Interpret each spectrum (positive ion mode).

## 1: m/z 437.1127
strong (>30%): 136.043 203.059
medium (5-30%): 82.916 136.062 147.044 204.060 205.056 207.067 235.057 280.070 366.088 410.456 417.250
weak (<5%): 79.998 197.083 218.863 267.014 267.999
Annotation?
Candidate ion formulas, none certain: C18H21N4O7S+ (score 0.16, explains 82%). Eluted at 443 s.

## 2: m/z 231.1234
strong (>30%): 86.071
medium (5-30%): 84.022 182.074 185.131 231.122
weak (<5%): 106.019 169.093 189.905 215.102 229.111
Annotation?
Candidate ion formulas, none certain: C11H19O5+ (score 0.16, explains 36%). Eluted at 458 s.

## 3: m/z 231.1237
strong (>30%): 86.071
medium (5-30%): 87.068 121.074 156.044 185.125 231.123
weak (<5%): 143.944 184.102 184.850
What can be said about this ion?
Candidate ion formulas, none certain: C12H15N4O+ (score 0.53, explains 56%); C11H19O5+ (score 0.11, explains 36%). If C12H15N4O+: peaks explained: 156.044 C10H6NO+, 86.071 C3H8N3+. Eluted at 459 s.

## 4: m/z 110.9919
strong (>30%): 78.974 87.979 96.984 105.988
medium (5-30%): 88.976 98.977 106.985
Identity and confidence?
Reads as inorganic or metal-containing ion. Eluted at 459 s.

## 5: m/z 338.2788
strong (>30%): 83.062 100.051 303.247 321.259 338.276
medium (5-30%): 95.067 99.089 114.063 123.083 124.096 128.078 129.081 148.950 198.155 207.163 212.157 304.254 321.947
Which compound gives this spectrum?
Unknown. Eluted at 465 s.

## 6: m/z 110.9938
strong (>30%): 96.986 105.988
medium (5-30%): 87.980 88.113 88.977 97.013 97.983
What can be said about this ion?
Reads as inorganic or metal-containing ion. Eluted at 465 s.

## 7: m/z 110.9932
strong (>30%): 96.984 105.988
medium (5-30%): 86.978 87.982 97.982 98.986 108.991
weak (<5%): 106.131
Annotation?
Reads as inorganic or metal-containing ion. Eluted at 466 s.

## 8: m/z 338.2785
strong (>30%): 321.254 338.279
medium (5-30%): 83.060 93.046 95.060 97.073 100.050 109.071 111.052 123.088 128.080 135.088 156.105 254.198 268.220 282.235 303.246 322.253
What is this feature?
By mass alone: 95.060 C5H7N2+, 83.060 C4H7N2+. Eluted at 467 s.

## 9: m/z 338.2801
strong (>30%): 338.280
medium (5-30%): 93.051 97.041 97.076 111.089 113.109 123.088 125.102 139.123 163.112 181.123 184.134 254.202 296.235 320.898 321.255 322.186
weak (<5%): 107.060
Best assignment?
By mass alone: 163.112 C11H15O+, 139.123 C8H15N2+, 97.076 C5H9N2+. Eluted at 467 s.

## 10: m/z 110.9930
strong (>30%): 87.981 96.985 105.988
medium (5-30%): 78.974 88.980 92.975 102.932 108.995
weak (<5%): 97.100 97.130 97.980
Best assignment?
Reads as inorganic or metal-containing ion. Eluted at 468 s.

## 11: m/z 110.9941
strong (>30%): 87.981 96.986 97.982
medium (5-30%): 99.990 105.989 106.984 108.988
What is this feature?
Reads as inorganic or metal-containing ion. Eluted at 472 s.

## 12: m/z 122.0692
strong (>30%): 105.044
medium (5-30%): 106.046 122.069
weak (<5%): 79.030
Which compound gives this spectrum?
Likely formula C6H7N3 ([M+H]+, ion C6H8N3+). Eluted at 481 s.
Annotated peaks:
- m/z 105.044 C6H5N2+ (loss of NH3)

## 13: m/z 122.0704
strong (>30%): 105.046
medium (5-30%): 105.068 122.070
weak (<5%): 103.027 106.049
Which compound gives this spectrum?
Best ion formula, uncertain: C6H8N3+. A better scan would help confirm this. Eluted at 490 s.

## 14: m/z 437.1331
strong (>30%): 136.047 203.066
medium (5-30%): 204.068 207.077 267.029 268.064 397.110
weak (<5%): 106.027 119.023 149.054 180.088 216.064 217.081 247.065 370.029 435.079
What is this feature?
Candidate ion formulas, none certain: C23H21N2O7+ (score 0.10, explains 85%). Eluted at 490 s.

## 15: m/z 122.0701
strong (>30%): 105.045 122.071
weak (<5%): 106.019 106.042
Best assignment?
Likely formula C6H7N3 ([M+H]+, ion C6H8N3+). Eluted at 490 s.
Annotated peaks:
- m/z 105.045 C6H5N2+ (loss of NH3)
- m/z 122.071 precursor

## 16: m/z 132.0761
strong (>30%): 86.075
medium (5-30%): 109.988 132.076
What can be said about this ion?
Best ion formula, uncertain: C4H10N3O2+. A better scan would help confirm this. Some main peaks are unassigned, so the spectrum may be mixed. Eluted at 497 s.

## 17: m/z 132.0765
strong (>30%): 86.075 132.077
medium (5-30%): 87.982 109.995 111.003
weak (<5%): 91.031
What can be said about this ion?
Likely formula C4H9N3O2 ([M+H]+, ion C4H10N3O2+). Some main peaks are unassigned, so the spectrum may be mixed. Eluted at 502 s.

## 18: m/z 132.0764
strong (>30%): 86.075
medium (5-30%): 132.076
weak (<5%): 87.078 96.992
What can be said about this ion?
Likely formula C4H9N3O2 ([M+H]+, ion C4H10N3O2+). Some main peaks are unassigned, so the spectrum may be mixed. Eluted at 503 s.

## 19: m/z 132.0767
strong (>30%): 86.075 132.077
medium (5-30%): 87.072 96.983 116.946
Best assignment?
Likely formula C4H9N3O2 ([M+H]+, ion C4H10N3O2+). Eluted at 506 s.

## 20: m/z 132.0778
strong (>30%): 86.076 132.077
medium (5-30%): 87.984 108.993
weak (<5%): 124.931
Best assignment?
Best ion formula, uncertain: C4H10N3O2+. A better scan would help confirm this. Eluted at 514 s.

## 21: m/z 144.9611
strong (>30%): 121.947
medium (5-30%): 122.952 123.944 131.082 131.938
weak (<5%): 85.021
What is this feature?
Reads as inorganic or metal-containing ion. Eluted at 544 s.

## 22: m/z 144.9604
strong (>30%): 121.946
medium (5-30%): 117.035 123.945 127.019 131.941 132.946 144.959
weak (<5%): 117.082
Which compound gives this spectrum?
Reads as inorganic or metal-containing ion. Eluted at 545 s.

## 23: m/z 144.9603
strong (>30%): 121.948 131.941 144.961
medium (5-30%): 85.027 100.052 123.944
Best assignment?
Reads as inorganic or metal-containing ion. Eluted at 546 s.

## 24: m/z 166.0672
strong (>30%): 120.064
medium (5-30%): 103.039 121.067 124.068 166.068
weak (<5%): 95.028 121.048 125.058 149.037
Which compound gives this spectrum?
Unknown. Eluted at 567 s.

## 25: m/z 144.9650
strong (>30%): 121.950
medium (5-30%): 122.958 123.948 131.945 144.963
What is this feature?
Reads as inorganic or metal-containing ion. Eluted at 576 s.

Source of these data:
Acquired on: maXis
Run type: blank
Method: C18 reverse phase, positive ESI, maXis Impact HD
Data set: HMP cultures full set
Accession: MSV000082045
